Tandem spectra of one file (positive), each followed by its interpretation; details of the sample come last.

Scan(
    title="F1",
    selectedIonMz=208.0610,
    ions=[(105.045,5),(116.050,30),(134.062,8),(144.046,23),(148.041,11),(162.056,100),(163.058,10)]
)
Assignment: Mass differences fit CH2O2 to 162.056. Tentative composition C10H10NO4+. The call may need more than this one scan. Observed at 2.1 min.
Possible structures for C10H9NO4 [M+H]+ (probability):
- 2-(7-hydroxy-2-oxo-1,3-dihydroindol-3-yl)acetic acid, O=C(O)CC1C(=O)Nc2c(O)cccc21: 0.10
- 2-(6-hydroxy-2-oxo-1,3-dihydroindol-3-yl)acetic acid, O=C(O)CC1C(=O)Nc2cc(O)ccc21: 0.03
- something else: 0.87

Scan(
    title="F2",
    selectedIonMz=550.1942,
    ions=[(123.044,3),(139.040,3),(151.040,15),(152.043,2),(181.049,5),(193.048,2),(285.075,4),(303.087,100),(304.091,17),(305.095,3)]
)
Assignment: Ranked ion formulas (unconfirmed): C23H34N3NaO9P+, score 0.27. Observed at 3.0 min.

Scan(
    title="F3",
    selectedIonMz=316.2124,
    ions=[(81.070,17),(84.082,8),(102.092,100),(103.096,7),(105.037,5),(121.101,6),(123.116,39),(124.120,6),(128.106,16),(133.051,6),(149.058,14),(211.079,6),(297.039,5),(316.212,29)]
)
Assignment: Tentative composition C16H30NO5+. The call may need more than this one scan. Observed at 3.0 min.

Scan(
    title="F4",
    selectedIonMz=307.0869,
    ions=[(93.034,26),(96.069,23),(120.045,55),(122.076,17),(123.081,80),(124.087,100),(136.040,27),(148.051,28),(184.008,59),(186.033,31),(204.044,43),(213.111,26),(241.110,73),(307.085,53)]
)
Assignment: [M+H]+ of C13H14N4O3S, probably Cc1cc(C)nc(NS(=O)(=O)c2ccc(NC=O)cc2)n1. Observed at 3.3 min.
Possible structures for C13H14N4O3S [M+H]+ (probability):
- Cc1cc(C)nc(NS(=O)(=O)c2ccc(NC=O)cc2)n1: 0.72
- something else: 0.28

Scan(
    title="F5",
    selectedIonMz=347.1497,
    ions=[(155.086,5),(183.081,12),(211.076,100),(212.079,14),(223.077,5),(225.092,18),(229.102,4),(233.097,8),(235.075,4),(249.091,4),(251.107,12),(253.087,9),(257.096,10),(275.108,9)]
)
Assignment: [M+H]+ of C19H22O6; a weak lead is Oc1ccc2cc1-c1cc(ccc1O)CC(O)C(O)CC(O)C(O)C2 or something close to it. Observed at 3.4 min.
Possible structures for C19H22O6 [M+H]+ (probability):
- Oc1ccc2cc1-c1cc(ccc1O)CC(O)C(O)CC(O)C(O)C2: 0.35
- Oc1ccc2cc1-c1cc(ccc1O)CC(O)C(O)C(O)CC(O)C2: 0.11
- something else: 0.54

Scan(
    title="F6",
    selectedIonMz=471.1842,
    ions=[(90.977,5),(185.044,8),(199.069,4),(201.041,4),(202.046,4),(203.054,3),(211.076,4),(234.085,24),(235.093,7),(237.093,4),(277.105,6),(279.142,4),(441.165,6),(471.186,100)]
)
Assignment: Ion formula C20H32NaO11+; adduct and structure open. A better scan would help confirm this. Observed at 3.4 min.

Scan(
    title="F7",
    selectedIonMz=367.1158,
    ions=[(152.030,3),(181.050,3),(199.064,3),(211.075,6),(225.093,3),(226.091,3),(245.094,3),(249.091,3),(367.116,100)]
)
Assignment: Peaks explained: 249.091 C17H13O2+, 211.075 C14H11O2+. Tentative composition C19H20NaO6+. Observed at 3.6 min.

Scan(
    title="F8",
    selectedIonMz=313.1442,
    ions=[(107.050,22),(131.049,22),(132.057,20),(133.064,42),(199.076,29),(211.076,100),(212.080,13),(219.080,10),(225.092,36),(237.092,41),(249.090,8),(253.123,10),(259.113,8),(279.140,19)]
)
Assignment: Likely formula C19H20O4 ([M+H]+, ion C19H21O4+). A better scan would help confirm this. Observed at 3.9 min.

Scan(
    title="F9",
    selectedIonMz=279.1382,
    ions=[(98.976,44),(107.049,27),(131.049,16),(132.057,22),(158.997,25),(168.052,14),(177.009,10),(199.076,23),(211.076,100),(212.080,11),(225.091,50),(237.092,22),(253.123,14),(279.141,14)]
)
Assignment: Mass differences fit C3H6 to 237.092, C5H8 to 211.076. Peaks explained: 225.091 C15H13O2+, 211.076 C14H11O2+, 107.049 C7H7O+. Tentative composition C19H19O2+. Observed at 3.9 min.
Possible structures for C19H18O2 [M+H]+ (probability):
- Oc1ccc2cc1Oc1ccc(cc1)CCC=CC=CC2: 0.20
- something else: 0.80

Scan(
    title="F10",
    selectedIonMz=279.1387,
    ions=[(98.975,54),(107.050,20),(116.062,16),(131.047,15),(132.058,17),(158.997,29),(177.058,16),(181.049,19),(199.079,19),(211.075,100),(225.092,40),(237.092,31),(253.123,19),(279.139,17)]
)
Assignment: Mass differences fit C3H6 to 237.092, C5H8 to 211.075. Assigned ions: 237.092 C16H13O2+, 225.092 C15H13O2+, 211.075 C14H11O2+. Tentative composition C19H19O2+. Observed at 3.9 min.

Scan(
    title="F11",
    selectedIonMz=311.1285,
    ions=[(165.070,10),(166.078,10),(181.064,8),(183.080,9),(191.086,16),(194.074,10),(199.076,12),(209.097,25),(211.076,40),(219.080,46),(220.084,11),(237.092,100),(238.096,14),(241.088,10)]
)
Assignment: Likely formula C19H18O4 ([M+H]+, ion C19H19O4+). Observed at 4.0 min.
Possible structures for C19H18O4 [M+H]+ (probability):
- O=C1CCc2ccc(O)c(c2)-c2cc(ccc2O)CCC2OC12: 0.13
- O=C1Cc2ccc(O)c(c2)-c2cc(ccc2O)CCCC2OC12: 0.11
- O=C1C=CCCc2ccc(O)c(c2)-c2cc(ccc2O)CC1O: 0.05
- c1cc2c(cc1OCC1CO1)Cc1cc(OCC3CO3)ccc1-2: 0.04
- something else: 0.67

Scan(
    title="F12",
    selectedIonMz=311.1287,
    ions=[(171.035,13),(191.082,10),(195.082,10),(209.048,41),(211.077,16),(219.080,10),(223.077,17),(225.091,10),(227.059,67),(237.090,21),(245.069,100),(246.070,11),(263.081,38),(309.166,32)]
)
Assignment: Tentative composition C19H19O4+. A better scan would help confirm this. Much of the strong signal is not assigned to this ion. Observed at 4.1 min.

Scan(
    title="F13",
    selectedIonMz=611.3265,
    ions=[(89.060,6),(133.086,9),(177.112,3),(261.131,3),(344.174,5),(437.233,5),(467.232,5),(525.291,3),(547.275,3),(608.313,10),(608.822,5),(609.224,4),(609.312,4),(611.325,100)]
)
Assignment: Small ions: 133.086 C6H13O3+, 89.060 C4H9O2+. Observed at 4.4 min.

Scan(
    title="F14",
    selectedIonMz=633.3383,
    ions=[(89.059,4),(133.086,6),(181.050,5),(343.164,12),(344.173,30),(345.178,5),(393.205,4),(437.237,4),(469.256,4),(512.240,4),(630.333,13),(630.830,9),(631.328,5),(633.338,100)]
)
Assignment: Small ions: 133.086 C6H13O3+, 89.059 C4H9O2+. Observed at 4.4 min.

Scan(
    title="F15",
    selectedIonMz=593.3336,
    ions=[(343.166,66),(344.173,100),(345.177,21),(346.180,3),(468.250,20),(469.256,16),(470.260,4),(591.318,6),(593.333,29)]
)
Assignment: Likely formula C33H44N4O6 ([M+H]+, ion C33H45N4O6+). Class: Tetrapyrroles and derivatives. Observed at 4.7 min.
Possible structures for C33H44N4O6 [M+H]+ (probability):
- CCC1=C(C)C(=O)NC1CC1=NC(=Cc2[nH]c(CC3NC(=O)C(CC)C3C)c(C)c2CCC(=O)O)C(CCC(=O)O)=C1C (in silico): 0.12
- CCC=C(C)C(Cc1[nH]c(C=C2N=C(CC3NC(=O)C(C)=C3CC)C(C)=C2CCC(=O)O)c(CCC(=O)O)c1C)NC=O: 0.04
- something else: 0.84

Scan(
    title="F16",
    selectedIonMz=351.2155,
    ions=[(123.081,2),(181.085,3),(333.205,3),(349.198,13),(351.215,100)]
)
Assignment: Mass differences fit H2O to 333.205. Main product ions: 333.205 C18H30NaO4+, 181.085 C8H14NaO3+, 123.081 C8H11O+. Tentative composition C18H32NaO5+. Observed at 4.8 min.

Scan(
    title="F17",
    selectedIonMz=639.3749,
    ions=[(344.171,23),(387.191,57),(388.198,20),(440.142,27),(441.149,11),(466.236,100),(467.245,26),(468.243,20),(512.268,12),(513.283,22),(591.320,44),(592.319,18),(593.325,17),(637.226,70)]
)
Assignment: Likely formula C35H50N4O7 ([M+H]+, ion C35H51N4O7+). Class: Tetrapyrroles and derivatives. A better scan would help confirm this. Observed at 4.9 min.

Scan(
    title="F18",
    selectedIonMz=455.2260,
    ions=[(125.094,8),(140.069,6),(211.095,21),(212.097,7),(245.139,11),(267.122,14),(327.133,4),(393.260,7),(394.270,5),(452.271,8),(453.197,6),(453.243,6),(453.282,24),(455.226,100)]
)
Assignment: Assigned ions: 267.122 C12H20NaO5+, 211.095 C9H16NaO4+. Tentative composition C21H36NaO9+. Observed at 5.4 min.

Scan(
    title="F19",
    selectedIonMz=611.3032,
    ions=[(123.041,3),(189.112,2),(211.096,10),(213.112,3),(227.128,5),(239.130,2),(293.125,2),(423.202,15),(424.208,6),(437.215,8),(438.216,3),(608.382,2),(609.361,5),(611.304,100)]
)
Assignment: Tentative composition C29H48NaO12+. Observed at 6.2 min.

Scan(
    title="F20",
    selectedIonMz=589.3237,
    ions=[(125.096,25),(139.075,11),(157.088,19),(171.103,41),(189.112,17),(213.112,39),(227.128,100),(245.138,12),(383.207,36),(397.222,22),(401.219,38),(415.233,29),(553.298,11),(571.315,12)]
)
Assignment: Fragment formulas: 415.233 C21H35O8+, 401.219 C20H33O8+, 383.207 C20H31O7+, 227.128 C12H19O4+, 213.112 C11H17O4+, 125.096 C8H13O+. Tentative composition C29H49O12+. Observed at 6.2 min.

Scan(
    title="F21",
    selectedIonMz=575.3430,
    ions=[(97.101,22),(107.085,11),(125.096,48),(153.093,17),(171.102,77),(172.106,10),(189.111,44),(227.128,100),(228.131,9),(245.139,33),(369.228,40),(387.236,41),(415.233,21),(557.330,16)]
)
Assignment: Tentative composition C29H51O11+. Observed at 6.3 min.

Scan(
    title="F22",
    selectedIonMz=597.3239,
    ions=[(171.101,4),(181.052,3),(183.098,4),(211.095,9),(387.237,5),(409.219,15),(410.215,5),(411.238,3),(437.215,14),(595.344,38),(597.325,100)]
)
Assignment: Ion formula C29H50NaO11+; adduct and structure open. Class: Glycerolipids. Observed at 6.3 min.

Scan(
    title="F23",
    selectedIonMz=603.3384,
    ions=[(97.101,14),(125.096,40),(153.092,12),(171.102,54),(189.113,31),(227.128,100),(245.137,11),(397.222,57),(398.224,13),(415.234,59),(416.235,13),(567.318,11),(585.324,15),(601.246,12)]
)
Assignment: Mass differences fit 2 H2O to 567.318. Fragment formulas: 415.234 C21H35O8+, 227.128 C12H19O4+. Tentative composition C30H51O12+. Observed at 6.4 min.

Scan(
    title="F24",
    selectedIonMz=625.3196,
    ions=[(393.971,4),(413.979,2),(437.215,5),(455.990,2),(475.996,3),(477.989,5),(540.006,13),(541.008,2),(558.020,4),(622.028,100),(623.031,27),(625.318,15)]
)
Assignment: Tentative composition C30H50NaO12+. A better scan would help confirm this. Much of the strong signal is not assigned to this ion. Observed at 6.4 min.

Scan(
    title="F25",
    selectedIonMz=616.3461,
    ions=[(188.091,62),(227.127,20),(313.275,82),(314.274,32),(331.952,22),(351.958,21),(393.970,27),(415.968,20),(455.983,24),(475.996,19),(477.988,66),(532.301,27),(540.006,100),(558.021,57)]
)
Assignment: Fragments: 313.275 C19H37O3+, 227.127 C12H19O4+, 188.091 C8H14NO4+. Likely formula C27H54NO12P ([M+H]+, ion C27H55NO12P+). Much of the strong signal is not assigned to this ion. Observed at 6.8 min.

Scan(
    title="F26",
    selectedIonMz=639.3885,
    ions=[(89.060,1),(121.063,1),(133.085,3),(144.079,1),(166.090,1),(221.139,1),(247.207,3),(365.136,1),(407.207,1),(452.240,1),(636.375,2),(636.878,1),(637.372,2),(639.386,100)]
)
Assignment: Small ions: 89.060 C4H9O2+. Observed at 7.5 min.

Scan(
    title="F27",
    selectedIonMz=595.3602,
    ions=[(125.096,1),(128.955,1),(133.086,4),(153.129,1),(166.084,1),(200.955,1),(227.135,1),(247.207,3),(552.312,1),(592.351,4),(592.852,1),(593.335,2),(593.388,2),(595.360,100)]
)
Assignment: Small ions: 133.086 C6H13O3+, 125.096 C8H13O+. Observed at 7.5 min.

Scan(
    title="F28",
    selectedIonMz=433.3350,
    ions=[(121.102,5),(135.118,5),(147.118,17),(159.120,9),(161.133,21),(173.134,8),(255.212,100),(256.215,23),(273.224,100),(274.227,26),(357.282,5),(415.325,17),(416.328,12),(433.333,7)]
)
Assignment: Mass differences fit H2O to 415.325. Small ions: 161.133 C12H17+. Observed at 7.6 min.

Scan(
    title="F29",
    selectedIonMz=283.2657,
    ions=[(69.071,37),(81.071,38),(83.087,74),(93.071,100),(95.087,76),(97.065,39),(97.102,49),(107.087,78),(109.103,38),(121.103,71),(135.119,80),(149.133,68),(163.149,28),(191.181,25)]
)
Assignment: Small ions: 97.102 C7H13+, 69.071 C5H9+. Observed at 7.7 min.

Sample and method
Species: Homo sapiens
Instrument: maXis
Study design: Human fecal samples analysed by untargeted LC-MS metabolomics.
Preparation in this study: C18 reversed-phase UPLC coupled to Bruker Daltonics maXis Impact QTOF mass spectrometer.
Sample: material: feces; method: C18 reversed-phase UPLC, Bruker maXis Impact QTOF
Data set: ONR - Human- QTOF
MassIVE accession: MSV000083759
